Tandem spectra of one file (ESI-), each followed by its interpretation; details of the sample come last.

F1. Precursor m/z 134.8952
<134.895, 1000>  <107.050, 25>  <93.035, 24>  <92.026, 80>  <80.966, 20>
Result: Likely inorganic or metal-containing ion. This scan alone may not settle the call. Estimated probability 0.65. It comes off at 2.7 min. Energy setting: 40.

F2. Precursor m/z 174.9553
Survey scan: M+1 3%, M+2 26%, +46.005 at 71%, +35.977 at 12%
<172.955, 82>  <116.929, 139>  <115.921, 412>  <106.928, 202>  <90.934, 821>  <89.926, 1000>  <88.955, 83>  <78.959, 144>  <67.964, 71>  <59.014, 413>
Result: Likely inorganic or metal-containing ion. Estimated probability 0.80. It comes off at 2.7 min. Energy setting: 40.

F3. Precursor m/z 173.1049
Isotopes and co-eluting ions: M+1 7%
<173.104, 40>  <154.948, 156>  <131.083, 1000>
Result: Tentatively Arginine, NC(N)=NCCCC(N)C(=O)O (C6H14N4O2, [M-H]-). Estimated probability 0.66. It comes off at 2.7 min. Energy setting: 40.
Candidates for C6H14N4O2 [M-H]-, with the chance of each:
  0.66 Arginine, NC(N)=NCCCC(N)C(=O)O
  0.34 none of these
Peak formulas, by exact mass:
  131.083 = C5H11N2O2- loss of CH2N2
  173.104 = C6H13N4O2- (precursor)

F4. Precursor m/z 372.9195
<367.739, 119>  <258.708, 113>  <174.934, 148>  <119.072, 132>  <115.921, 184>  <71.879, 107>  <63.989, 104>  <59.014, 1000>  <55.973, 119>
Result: Not annotated. It comes off at 2.7 min. Energy setting: 40.

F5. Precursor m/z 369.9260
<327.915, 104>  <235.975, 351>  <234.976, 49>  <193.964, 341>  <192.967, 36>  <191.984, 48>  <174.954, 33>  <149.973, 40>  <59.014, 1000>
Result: Likely inorganic or metal-containing ion. Estimated probability 0.80. It comes off at 2.7 min. Energy setting: 40.

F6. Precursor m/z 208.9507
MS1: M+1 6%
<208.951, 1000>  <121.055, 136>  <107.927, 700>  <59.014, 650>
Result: Likely inorganic or metal-containing ion. This scan alone may not settle the call. Estimated probability 0.78. It comes off at 2.7 min. Energy setting: 40.

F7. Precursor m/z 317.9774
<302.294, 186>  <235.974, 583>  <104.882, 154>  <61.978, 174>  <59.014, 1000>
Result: Likely salt cluster ion: C6H11NO8PNaK-. This scan alone may not settle the call. Estimated probability 0.93. It comes off at 2.7 min. Energy setting: 40.

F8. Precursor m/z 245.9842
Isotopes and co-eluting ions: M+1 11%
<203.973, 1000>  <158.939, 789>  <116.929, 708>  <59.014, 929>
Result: Likely inorganic or metal-containing ion. Estimated probability 0.80. It comes off at 2.8 min. Energy setting: 40.

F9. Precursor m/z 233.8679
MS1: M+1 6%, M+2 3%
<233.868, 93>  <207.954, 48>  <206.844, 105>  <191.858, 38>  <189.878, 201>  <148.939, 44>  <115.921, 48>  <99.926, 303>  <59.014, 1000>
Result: Likely inorganic or metal-containing ion. Estimated probability 0.80. It comes off at 2.8 min. Energy setting: 40.

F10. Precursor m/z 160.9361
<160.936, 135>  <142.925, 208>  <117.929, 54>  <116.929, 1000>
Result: Likely inorganic or metal-containing ion. Estimated probability 0.80. It comes off at 2.8 min. Energy setting: 40.

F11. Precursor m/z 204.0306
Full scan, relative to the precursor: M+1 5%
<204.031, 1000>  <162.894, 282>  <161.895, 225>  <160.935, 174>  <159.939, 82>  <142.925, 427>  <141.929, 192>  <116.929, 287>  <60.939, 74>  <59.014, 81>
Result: Likely inorganic or metal-containing ion. Estimated probability 0.80. It comes off at 2.8 min. Energy setting: 40.

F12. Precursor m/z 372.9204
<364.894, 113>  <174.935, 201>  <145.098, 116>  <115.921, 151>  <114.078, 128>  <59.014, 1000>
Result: Not annotated. It comes off at 2.8 min. Energy setting: 40.

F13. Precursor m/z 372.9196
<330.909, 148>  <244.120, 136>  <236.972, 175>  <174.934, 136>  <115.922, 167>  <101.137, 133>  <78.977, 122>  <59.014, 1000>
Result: Precursor loses C2H2O to 330.909. It comes off at 2.9 min. Energy setting: 40.

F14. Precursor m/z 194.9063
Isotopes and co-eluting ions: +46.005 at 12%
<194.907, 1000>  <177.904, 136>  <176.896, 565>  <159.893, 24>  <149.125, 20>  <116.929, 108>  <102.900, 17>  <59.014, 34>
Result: Likely inorganic or metal-containing ion. Estimated probability 0.80. It comes off at 2.9 min. Energy setting: 40.

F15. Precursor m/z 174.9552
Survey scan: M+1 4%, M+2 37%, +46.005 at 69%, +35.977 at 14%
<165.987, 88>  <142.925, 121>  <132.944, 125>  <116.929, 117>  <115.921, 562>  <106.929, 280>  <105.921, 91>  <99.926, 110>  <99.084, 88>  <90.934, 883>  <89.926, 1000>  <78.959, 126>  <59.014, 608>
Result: Likely inorganic or metal-containing ion. Estimated probability 0.80. It comes off at 2.9 min. Energy setting: 40.

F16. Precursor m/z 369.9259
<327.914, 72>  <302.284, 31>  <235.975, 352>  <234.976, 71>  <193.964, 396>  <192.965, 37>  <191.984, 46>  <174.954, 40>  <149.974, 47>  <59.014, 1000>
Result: Likely inorganic or metal-containing ion. Estimated probability 0.80. It comes off at 2.9 min. Energy setting: 40.

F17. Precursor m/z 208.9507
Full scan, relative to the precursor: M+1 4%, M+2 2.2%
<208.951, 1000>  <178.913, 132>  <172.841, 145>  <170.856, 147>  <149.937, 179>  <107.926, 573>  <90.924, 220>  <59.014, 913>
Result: Likely inorganic or metal-containing ion. Estimated probability 0.80. It comes off at 2.9 min. Energy setting: 40.

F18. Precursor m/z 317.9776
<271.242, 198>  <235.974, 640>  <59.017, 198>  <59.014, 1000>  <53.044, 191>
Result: Likely salt cluster ion: C6H11NO8PNaK-. This scan alone may not settle the call. Estimated probability 0.93. It comes off at 2.9 min. Energy setting: 40.

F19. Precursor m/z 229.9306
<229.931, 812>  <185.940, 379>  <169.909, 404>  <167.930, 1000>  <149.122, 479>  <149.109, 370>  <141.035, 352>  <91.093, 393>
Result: Likely inorganic or metal-containing ion. Estimated probability 0.80. It comes off at 2.9 min. Energy setting: 40.

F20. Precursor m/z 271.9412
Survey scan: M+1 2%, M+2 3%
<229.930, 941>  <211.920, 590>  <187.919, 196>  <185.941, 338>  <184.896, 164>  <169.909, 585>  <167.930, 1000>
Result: Likely inorganic or metal-containing ion. Estimated probability 0.80. It comes off at 2.9 min. Energy setting: 40.

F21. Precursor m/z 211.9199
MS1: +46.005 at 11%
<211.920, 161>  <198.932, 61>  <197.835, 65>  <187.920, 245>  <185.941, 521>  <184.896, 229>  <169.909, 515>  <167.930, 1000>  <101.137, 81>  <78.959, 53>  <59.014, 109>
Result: Likely inorganic or metal-containing ion. Estimated probability 0.80. It comes off at 3.0 min. Energy setting: 40.

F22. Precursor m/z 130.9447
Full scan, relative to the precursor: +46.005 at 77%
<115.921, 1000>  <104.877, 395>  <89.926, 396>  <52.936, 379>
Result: Likely inorganic or metal-containing ion. Estimated probability 0.65. It comes off at 3.0 min. Energy setting: 40.

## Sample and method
Species: Mus musculus
Mass spectrometer: Thermo Q Exactive HF hybrid Orbitrap
Sample: material: anterior cingulate cortex; genotype: Shank3b knockout; chromatography: Reversed phase; Thermo Hypersil GOLD aQ (100 x 2.1mm,1.9um); treatment: KO; sample source: Anterior Cingulate Cortex
Project: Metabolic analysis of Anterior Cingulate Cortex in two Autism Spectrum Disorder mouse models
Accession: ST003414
